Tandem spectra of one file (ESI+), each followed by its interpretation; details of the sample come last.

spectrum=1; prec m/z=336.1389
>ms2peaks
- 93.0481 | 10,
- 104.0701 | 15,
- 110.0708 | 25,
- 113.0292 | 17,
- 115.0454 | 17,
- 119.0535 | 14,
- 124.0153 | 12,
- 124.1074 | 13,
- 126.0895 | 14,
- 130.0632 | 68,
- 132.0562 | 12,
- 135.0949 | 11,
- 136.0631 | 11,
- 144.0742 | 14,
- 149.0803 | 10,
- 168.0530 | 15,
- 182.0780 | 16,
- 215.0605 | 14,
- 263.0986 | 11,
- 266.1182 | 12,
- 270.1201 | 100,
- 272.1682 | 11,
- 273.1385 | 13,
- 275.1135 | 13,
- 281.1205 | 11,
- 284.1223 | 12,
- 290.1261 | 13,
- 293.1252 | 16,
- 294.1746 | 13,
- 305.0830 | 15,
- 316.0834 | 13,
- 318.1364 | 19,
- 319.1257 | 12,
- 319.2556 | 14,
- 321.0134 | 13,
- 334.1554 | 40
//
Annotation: Small ions: 144.0742 C5H10N3O2+, 104.0701 C4H10NO2+. Retention 380 s.

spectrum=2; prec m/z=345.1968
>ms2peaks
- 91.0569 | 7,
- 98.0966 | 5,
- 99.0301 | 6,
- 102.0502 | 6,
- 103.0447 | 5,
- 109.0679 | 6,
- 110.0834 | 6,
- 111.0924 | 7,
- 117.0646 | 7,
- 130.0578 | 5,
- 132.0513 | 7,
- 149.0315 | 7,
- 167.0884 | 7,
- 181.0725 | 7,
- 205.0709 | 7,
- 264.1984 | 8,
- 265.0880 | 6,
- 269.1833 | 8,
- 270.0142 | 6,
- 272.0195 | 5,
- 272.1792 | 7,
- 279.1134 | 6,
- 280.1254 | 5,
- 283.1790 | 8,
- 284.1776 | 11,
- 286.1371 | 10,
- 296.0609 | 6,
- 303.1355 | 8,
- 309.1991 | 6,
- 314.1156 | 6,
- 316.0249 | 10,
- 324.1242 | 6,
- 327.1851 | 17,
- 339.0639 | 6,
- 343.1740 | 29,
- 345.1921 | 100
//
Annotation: Mass differences fit H2O to 327.1851. Small ions: 111.0924 C6H11N2+, 98.0966 C6H12N+. Retention 381 s.

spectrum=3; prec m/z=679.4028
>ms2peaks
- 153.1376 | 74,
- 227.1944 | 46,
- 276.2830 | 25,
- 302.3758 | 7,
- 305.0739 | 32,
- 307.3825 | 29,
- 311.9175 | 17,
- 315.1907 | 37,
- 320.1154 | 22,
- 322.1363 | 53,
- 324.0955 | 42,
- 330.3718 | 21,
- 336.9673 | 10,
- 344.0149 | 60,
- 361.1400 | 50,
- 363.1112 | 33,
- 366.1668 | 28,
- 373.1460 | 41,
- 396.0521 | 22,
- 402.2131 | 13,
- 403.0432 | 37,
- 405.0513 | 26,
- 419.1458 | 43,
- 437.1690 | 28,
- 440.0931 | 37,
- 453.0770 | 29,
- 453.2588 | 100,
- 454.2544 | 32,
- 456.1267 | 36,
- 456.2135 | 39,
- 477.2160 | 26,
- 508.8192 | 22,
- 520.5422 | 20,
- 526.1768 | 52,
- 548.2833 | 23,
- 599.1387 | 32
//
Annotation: Not annotated. Retention 386 s.

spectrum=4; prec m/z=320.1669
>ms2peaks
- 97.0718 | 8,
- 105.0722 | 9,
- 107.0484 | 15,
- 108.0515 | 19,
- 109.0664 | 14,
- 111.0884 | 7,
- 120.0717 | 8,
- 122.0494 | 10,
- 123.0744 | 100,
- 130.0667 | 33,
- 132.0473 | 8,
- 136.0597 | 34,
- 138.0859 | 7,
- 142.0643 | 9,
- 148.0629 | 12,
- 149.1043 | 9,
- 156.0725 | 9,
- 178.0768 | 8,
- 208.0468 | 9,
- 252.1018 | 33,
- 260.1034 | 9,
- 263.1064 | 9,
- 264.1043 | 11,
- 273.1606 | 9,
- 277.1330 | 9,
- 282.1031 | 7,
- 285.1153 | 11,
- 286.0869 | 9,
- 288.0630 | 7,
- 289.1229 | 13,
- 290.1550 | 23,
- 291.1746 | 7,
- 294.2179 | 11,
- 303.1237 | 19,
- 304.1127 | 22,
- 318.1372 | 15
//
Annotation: Mass differences fit CH2O to 290.1550, CH5N to 289.1229, C4H8 to 264.1043, C5H8 to 252.1018. Retention 395 s.

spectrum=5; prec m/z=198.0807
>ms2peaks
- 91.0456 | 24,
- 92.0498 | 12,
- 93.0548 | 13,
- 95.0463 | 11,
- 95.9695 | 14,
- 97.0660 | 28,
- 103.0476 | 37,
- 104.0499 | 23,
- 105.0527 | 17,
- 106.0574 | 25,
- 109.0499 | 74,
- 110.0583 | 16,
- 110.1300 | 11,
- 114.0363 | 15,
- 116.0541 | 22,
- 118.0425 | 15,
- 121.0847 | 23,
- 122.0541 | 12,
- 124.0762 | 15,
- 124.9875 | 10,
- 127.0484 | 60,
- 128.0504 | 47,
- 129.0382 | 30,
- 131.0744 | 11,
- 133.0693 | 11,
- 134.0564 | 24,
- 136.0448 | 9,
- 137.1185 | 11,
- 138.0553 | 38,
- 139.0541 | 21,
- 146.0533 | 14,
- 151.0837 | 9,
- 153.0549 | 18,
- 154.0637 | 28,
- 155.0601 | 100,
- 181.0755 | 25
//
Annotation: Small ions: 105.0527 C4H9O3+. Retention 398 s.

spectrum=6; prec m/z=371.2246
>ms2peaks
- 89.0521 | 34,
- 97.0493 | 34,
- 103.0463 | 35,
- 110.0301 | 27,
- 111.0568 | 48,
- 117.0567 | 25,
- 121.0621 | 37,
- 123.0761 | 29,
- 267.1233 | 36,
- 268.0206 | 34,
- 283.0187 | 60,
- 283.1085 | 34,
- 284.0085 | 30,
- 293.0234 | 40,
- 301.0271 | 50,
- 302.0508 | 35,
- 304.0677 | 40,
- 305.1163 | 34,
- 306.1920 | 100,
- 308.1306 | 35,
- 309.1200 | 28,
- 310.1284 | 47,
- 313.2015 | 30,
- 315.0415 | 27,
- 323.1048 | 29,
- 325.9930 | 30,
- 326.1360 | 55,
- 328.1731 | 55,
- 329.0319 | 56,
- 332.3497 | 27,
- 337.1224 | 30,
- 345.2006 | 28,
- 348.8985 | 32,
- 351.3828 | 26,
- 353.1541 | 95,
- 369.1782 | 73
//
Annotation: Best ion formula, uncertain: C16H35O9+. This ion alone may not settle the call. Much of the strong signal is not assigned to this ion. Retention 400 s.

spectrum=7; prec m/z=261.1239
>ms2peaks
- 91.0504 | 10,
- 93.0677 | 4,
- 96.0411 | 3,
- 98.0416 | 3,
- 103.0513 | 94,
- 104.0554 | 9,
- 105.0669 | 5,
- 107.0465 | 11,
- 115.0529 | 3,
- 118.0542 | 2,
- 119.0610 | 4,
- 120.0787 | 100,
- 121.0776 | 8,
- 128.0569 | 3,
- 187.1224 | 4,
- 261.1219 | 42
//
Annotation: Ion C14H17N2O3+, likely [M+H]+ of C14H16N2O3; structure open. Retention 406 s.
Peaks:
91.0504 C2H7N2O2+
103.0513 C3H7N2O2+
105.0669 C3H9N2O2+
107.0465 C2H7N2O3+
120.0787 C8H10N+
261.1219 C14H17N2O3+ (precursor)

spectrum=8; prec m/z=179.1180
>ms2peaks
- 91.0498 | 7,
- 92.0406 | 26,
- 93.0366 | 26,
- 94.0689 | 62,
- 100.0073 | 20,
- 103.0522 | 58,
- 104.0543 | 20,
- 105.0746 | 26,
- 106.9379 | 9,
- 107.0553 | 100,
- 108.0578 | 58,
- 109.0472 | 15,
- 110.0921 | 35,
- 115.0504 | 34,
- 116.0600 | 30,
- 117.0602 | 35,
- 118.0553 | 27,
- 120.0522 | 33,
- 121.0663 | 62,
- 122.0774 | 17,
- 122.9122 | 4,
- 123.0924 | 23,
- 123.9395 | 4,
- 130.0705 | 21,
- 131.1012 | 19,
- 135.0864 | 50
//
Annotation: Small ions: 123.0924 C7H11N2+. Retention 411 s.

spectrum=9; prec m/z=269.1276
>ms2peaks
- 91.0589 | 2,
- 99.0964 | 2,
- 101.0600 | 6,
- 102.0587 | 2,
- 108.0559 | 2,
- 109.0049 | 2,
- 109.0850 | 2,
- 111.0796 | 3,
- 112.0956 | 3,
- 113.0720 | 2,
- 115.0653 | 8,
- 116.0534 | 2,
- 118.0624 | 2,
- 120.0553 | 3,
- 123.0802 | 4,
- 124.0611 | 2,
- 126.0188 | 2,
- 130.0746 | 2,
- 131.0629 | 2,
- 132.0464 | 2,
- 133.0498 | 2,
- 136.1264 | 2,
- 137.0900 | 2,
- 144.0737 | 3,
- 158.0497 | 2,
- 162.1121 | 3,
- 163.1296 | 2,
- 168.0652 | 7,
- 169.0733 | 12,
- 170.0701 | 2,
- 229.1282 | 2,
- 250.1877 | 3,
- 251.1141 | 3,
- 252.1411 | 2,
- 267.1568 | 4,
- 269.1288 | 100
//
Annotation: Mass differences fit H2O to 251.1141. Small ions: 113.0720 C5H9N2O+. Retention 413 s.

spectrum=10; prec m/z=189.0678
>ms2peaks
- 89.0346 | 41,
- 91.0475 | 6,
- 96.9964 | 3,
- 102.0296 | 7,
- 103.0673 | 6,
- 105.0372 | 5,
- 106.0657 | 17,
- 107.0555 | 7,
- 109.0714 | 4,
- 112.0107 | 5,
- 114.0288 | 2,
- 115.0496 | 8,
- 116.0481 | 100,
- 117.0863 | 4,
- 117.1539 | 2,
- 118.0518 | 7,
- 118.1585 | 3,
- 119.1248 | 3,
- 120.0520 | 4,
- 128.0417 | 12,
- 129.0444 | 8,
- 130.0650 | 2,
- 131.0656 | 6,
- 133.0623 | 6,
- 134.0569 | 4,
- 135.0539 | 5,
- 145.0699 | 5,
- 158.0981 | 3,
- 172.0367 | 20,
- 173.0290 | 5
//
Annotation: Best ion formula, uncertain: C10H9N2O2+. Retention 414 s.
Peaks:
89.0346 C2H5N2O2+
106.0657 C7H8N+ loss of C3HNO2
116.0481 C8H6N+ loss of C2H3NO2
129.0444 C8H5N2+ loss of C2H4O2
133.0623 C9H9O+ loss of CN2O
135.0539 C7H7N2O+ loss of C3H2O
172.0367 C10H6NO2+ loss of NH3

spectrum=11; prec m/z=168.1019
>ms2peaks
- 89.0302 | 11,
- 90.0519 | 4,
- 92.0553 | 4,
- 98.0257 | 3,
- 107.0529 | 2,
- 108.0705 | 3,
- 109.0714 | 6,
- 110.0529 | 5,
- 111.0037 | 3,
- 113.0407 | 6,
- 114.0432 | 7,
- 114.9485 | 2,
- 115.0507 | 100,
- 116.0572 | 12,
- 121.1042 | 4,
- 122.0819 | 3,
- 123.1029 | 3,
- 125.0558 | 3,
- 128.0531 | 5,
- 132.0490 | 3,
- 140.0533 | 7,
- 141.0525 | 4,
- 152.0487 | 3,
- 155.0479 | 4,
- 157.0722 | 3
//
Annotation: Best ion formula, uncertain: C9H14NO2+. A better scan would help confirm this. Much of the strong signal is not assigned to this ion. Retention 415 s.

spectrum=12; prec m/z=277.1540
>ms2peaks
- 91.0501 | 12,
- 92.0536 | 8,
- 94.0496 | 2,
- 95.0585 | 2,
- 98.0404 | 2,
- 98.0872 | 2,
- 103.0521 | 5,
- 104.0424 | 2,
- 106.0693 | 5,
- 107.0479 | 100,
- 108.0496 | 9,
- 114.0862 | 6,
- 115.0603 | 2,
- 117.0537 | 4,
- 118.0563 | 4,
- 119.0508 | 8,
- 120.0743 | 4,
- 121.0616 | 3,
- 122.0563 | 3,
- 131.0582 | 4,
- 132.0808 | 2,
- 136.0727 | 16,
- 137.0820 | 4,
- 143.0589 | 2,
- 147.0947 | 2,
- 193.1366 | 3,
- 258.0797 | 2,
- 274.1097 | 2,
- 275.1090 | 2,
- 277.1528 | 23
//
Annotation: [M+H]+ of C15H20N2O3; probably Cyclo(Tyr-Leu), CC(C)CC1NC(=O)C(Cc2ccc(O)cc2)NC1=O or a near isomer. Likely class: Carboxylic acids and derivatives. Retention 427 s.
Candidates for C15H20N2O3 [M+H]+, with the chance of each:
Cyclo(Tyr-Leu), CC(C)CC1NC(=O)C(Cc2ccc(O)cc2)NC1=O: 0.36
CCC(C)C1NC(=O)C(Cc2ccc(O)cc2)NC1=O: 0.14
other: 0.50
Peaks:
91.0501 C2H7N2O2+
103.0521 C8H7+
107.0479 C7H7O+
117.0537 C5H9O3+
131.0582 C8H7N2+
277.1528 C15H21N2O3+ (precursor)

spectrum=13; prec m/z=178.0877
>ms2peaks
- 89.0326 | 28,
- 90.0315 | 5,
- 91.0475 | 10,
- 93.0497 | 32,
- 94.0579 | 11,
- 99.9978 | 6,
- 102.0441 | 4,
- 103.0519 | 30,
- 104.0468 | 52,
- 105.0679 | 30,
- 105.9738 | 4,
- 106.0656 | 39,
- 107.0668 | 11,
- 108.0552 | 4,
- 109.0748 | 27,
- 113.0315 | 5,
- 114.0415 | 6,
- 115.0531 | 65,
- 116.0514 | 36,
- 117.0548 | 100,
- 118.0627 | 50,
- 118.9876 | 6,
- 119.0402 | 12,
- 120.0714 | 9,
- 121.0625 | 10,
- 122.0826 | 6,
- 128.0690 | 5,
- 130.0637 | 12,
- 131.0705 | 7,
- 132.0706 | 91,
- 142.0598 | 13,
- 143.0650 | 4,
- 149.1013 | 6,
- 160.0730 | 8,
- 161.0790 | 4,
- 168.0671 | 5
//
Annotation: Ion formula C10H12NO2+; adduct and structure open. A better scan would help confirm this. Much of the strong signal is not assigned to this ion. Retention 428 s.

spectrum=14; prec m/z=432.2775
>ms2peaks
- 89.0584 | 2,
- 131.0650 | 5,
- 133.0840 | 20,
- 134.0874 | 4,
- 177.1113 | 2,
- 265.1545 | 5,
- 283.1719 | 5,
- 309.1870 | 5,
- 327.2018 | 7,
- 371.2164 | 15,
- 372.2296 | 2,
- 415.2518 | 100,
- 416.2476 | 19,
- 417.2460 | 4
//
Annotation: Tentatively Nonaethylene glycol, OCCOCCOCCOCCOCCOCCOCCOCCOCCO (C18H38O10, [M+NH4]+). Retention 429 s.
Candidates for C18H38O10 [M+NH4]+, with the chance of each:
Nonaethylene glycol, OCCOCCOCCOCCOCCOCCOCCOCCOCCO: 0.62
other: 0.38
Peaks:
133.0840 C6H13O3+
283.1719 C12H27O7+
327.2018 C14H31O8+
415.2518 C18H39O10+ loss of NH3
416.2476 C17H38NO10+ loss of CH4

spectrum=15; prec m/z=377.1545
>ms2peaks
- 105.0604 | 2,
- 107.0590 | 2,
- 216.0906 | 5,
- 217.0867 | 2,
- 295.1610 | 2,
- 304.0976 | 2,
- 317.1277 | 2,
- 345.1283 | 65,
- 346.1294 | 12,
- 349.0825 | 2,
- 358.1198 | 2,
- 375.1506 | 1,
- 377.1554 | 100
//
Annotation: Candidate ion formulas, none certain: C19H25N2O4S+ (76% of fragment height). Mass differences fit CH4O to 345.1283. Retention 431 s.

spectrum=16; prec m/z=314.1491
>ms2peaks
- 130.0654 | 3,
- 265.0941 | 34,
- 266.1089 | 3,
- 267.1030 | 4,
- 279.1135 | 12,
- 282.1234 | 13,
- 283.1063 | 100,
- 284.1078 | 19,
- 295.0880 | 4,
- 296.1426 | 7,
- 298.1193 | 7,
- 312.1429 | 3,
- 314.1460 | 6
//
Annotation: Candidate ion formulas, none certain: C17H20N3O3+ (69% of fragment height). The first would be C17H19N3O3 as [M+H]+. Under C17H20N3O3+: fragment formulas: 298.1193 C16H16N3O3+, 283.1063 C16H15N2O3+, 282.1234 C16H16N3O2+, 279.1135 C17H15N2O2+, 265.0941 C16H13N2O2+. Mass differences fit CH5N to 283.1063, CH4O to 282.1234. Retention 436 s.

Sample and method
Organism: Bacteria (unidentified marine isolate)
Mass spectrometer: micrOTOF-Q II
Sample: extract: ethyl acetate; method: C18 reverse phase, ESI positive, micrOTOF-Q II; material: bacterial culture extract; insecticidal activity class: C; medium: A1 liquid medium
Project: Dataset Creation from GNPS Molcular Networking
Tags: Marine, Bacteria
